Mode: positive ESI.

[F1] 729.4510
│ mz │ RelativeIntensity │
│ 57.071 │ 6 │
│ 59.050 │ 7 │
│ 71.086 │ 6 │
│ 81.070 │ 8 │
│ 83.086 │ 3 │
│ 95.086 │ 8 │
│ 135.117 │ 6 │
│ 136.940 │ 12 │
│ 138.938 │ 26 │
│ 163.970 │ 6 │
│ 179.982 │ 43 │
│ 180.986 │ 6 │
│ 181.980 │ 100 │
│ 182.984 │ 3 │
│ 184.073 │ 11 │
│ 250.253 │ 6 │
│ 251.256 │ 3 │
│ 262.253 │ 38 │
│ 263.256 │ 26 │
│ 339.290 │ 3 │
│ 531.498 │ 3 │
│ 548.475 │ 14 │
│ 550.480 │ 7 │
Fragments with one fitting formula: 95.086 C7H11+, 81.070 C6H9+, 71.086 C5H11+. No confident formula. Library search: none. Eluted at 1250 s.

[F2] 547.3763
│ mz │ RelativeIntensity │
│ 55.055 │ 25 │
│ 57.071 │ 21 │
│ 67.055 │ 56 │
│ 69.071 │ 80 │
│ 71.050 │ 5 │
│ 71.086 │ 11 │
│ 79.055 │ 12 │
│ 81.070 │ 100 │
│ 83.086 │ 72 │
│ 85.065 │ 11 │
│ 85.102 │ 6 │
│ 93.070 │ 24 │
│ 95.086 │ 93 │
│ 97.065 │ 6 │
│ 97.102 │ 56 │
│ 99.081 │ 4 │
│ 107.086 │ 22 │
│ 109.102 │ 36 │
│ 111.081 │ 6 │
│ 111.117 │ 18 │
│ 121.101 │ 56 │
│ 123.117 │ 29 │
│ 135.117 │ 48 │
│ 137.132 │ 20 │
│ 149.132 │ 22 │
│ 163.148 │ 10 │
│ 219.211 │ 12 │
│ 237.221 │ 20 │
Ion formula probably C31H56KO5+. Eluted at 1247 s.
Assigned peaks: 55.055: C4H7+ | 57.071: C4H9+ | 67.055: C5H7+ | 69.071: C5H9+ | 71.050: C4H7O+ | 71.086: C5H11+ | 79.055: C6H7+ | 81.070: C6H9+ | 83.086: C6H11+ | 85.065: C5H9O+ | 85.102: C6H13+ | 93.070: C7H9+ | 95.086: C7H11+ | 97.065: C6H9O+ | 97.102: C7H13+ | 99.081: C6H11O+ | 107.086: C8H11+ | 109.102: C8H13+ | 111.081: C7H11O+ | 111.117: C8H15+ | 121.101: C9H13+ | 123.117: C9H15+ | 135.117: C10H15+ | 137.132: C10H17+ | 149.132: C11H17+ | 163.148: C12H19+ | 219.211: C16H27+

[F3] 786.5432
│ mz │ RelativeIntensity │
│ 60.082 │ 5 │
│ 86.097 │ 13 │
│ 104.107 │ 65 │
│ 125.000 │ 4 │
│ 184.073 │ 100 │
Probably LPC 38:9, C46H76NO7P, as [M+H]+. Confidence 0.73. Eluted at 1243 s.
Assigned peaks: 60.082: C3H10N+ | 86.097: C5H12N+ | 104.107: C5H14NO+ | 184.073: C5H15NO4P+

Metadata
Source given for the study: Bathymodiolus antarcticus|1684310
MS platform: Q Exactive
Preparation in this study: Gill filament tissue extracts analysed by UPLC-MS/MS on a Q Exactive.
Material: gill filament
Title: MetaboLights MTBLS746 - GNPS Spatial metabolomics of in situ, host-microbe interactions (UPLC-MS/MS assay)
Keywords: GNPS Metabolomics MetaboLights
